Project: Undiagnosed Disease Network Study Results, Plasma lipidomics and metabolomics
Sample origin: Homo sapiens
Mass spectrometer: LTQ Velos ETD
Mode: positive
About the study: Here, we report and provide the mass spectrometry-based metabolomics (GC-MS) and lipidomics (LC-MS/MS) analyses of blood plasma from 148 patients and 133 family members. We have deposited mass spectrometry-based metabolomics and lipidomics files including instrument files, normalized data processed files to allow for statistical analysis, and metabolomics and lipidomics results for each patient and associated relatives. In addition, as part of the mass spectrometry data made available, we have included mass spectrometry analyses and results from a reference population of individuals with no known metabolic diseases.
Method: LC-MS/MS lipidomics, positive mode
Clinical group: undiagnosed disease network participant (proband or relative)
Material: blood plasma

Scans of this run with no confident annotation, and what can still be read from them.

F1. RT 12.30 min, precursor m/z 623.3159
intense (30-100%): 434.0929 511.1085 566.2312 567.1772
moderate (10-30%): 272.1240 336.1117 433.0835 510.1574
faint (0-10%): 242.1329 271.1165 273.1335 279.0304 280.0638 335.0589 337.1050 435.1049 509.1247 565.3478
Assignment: Ion formula probably C33H51O7P2+. What was isolated is the M+2 isotope of that ion.

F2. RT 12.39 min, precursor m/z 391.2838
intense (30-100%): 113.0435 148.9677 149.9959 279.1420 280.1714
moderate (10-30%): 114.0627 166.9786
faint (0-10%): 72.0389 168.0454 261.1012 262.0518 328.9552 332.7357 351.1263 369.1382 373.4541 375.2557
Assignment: Ion formula probably C24H39O4+. A better scan would help confirm this. Much of the strong signal is not assigned to this ion.

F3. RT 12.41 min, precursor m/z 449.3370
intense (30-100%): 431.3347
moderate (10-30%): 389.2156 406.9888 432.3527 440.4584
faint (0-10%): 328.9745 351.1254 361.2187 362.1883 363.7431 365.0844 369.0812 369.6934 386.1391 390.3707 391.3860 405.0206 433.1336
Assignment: Ion formula C26H45N2O4+; adduct and structure open. A better scan would help confirm this. Much of the strong signal is not assigned to this ion.

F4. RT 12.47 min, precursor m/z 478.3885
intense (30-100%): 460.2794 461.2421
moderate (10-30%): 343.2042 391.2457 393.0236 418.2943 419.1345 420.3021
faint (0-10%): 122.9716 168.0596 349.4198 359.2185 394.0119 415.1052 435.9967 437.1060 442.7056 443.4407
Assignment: Ion formula probably C29H52NO4+. A better scan would help confirm this. Much of the strong signal is not assigned to this ion.

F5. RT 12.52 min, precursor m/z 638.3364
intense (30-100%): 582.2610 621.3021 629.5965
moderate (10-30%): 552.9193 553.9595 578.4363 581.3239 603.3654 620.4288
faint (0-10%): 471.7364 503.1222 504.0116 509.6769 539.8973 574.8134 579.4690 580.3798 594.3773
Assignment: Ion formula probably C33H54NO7P2+. Another ion of the same compound would help confirm this. Much of the strong signal is not assigned to this ion.

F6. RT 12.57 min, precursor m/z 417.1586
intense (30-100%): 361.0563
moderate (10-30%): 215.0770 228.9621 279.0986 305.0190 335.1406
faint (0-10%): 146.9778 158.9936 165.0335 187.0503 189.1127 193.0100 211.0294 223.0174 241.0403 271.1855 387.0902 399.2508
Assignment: Ion formula probably C19H31O6P2+. A better scan would help confirm this. Much of the strong signal is not assigned to this ion.

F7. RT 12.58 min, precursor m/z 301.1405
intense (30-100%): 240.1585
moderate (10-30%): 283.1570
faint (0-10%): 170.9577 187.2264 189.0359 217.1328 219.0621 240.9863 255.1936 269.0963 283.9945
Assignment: Ion formula probably C16H22NaO4+. A better scan would help confirm this. Much of the strong signal is not assigned to this ion.

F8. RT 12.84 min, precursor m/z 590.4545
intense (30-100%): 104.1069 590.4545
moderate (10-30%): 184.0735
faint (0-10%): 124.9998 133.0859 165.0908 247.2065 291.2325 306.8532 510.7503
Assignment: A weak lead: LPC O-24:2, C32H64NO6P, [M+H]+. Estimated probability 0.67.
Assigned peaks: m/z 104.1069 C5H14NO+; m/z 184.0735 C5H15NO4P+; m/z 590.4545 C32H65NO6P+ precursor

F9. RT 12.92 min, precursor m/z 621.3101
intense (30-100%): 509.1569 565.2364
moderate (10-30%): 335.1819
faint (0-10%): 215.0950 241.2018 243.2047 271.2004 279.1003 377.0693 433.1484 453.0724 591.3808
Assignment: Ion formula C33H51O7P2+; adduct and structure open. A better scan would help confirm this. Much of the strong signal is not assigned to this ion.

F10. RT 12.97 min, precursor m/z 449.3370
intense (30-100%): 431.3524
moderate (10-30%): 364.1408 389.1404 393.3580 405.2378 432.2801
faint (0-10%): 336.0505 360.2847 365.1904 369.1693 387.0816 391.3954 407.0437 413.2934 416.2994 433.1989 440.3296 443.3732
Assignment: Ion formula probably C26H45N2O4+. A better scan would help confirm this. Much of the strong signal is not assigned to this ion.

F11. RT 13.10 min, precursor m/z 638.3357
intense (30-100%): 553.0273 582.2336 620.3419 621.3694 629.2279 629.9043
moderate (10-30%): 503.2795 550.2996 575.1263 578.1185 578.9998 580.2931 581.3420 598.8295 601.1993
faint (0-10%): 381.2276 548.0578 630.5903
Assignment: Ion formula probably C33H54NO7P2+. Another ion of the same compound would help confirm this. Much of the strong signal is not assigned to this ion.

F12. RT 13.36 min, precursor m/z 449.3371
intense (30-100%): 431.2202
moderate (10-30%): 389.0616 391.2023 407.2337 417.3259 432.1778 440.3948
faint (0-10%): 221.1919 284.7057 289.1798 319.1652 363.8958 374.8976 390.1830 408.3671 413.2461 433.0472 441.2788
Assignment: Ion formula probably C26H45N2O4+. A better scan would help confirm this. Much of the strong signal is not assigned to this ion.

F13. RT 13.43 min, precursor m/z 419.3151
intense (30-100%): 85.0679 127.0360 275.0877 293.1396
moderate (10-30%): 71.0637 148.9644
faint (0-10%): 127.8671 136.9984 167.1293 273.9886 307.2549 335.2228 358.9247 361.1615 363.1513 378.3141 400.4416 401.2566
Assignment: Ion formula C26H43O4+; adduct and structure open. A better scan would help confirm this. Much of the strong signal is not assigned to this ion.

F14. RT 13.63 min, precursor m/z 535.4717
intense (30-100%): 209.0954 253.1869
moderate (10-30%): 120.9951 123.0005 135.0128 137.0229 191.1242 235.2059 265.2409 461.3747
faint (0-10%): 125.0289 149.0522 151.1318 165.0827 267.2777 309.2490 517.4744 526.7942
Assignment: Ion formula C34H63O4+; adduct and structure open. A better scan would help confirm this. Much of the strong signal is not assigned to this ion.

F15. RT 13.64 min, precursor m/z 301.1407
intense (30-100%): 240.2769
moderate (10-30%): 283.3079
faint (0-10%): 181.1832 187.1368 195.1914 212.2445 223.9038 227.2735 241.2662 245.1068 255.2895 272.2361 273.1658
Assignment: Ion formula C16H22NaO4+; adduct and structure open. Another ion of the same compound would help confirm this. Much of the strong signal is not assigned to this ion.

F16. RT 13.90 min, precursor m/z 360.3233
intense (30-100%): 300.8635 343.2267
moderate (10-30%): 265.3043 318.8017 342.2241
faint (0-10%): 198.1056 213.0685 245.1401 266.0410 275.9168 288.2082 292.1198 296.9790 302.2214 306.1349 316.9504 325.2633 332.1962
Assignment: Ion formula probably C22H43NNaO+. Another ion of the same compound would help confirm this.

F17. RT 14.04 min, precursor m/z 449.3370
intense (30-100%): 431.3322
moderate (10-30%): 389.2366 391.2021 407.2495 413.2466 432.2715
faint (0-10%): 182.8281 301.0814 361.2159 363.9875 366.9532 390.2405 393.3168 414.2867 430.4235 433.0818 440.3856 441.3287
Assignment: Ion formula probably C26H45N2O4+. A better scan would help confirm this.

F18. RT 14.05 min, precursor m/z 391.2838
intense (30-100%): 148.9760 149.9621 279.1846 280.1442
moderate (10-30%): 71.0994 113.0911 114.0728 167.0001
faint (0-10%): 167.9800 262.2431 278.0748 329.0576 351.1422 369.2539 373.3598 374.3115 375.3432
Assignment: Ion formula probably C24H39O4+. A better scan would help confirm this. Much of the strong signal is not assigned to this ion.

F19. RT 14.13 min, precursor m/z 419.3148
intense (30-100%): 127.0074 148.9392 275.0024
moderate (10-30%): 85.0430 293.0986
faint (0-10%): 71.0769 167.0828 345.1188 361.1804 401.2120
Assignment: Ion formula C26H43O4+; adduct and structure open. A better scan would help confirm this. Much of the strong signal is not assigned to this ion.

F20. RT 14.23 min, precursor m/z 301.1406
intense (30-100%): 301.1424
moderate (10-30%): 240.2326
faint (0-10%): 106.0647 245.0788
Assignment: Ion formula probably C16H22NaO4+. A better scan would help confirm this.

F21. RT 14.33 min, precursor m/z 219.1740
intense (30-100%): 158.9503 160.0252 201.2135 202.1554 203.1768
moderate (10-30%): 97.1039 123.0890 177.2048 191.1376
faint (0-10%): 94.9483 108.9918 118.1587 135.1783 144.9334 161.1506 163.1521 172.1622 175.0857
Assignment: Ion formula probably C15H23O+. A better scan would help confirm this. Much of the strong signal is not assigned to this ion.

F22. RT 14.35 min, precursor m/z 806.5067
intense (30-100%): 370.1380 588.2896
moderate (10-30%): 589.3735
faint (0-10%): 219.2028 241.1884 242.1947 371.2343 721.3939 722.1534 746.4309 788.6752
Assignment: Ion formula probably C48H69N3NaO6+. A better scan would help confirm this.

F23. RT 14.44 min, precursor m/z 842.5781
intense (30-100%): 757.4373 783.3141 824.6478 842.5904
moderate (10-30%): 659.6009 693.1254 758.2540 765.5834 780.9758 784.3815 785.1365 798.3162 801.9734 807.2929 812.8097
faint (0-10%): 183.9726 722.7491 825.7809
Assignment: Ion formula probably C50H76N5O6+. Another ion of the same compound would help confirm this. Much of the strong signal is not assigned to this ion.

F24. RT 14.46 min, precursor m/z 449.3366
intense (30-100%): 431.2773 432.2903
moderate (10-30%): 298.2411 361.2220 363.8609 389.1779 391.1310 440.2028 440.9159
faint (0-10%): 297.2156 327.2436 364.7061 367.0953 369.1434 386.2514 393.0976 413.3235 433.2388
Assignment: Ion formula probably C26H45N2O4+. A better scan would help confirm this. Much of the strong signal is not assigned to this ion.

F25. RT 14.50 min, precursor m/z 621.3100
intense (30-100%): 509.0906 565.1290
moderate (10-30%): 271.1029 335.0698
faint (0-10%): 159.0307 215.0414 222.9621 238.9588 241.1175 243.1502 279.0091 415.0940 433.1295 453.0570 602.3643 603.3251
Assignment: Ion formula C33H51O7P2+; adduct and structure open. A better scan would help confirm this. Much of the strong signal is not assigned to this ion.
